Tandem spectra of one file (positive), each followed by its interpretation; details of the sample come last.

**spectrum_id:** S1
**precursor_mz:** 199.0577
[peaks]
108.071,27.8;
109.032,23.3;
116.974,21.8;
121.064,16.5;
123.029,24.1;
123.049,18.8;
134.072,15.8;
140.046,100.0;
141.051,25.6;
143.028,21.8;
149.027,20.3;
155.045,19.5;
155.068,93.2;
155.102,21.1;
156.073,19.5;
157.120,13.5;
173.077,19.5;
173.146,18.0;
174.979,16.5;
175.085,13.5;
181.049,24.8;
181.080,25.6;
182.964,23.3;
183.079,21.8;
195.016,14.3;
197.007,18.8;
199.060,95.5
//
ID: The ion is C9H11O5+. A better scan would help confirm this. tR 2.9 min.

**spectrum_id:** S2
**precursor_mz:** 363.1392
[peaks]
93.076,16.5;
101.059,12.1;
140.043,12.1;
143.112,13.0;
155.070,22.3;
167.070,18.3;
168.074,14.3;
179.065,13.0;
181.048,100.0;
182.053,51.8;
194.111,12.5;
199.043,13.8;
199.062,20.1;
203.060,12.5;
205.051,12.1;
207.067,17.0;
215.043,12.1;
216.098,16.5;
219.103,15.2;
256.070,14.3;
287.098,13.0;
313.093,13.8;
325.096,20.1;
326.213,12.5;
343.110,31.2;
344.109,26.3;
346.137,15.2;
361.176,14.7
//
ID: Tentative composition C19H23O7+. A better scan would help confirm this. Much of the strong signal is not assigned to this ion. tR 2.9 min.

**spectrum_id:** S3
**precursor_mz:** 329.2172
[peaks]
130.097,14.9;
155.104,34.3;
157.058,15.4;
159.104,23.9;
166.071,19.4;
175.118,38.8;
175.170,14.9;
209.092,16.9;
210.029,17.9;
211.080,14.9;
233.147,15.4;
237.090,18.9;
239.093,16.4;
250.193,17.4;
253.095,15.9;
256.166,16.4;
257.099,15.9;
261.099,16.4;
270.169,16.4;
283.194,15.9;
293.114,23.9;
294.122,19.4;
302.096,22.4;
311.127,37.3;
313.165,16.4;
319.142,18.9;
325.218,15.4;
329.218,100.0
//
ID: Tentative composition C15H29N4O4+. A better scan would help confirm this. Much of the strong signal is not assigned to this ion. tR 2.8 min.

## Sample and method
Instrument: maXis
Study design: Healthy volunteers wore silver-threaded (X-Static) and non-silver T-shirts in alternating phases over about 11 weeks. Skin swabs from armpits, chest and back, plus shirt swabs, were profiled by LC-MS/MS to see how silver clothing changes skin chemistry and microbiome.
Run type: blank
Method: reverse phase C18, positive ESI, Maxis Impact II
Data set: Lululemon clothes study
MassIVE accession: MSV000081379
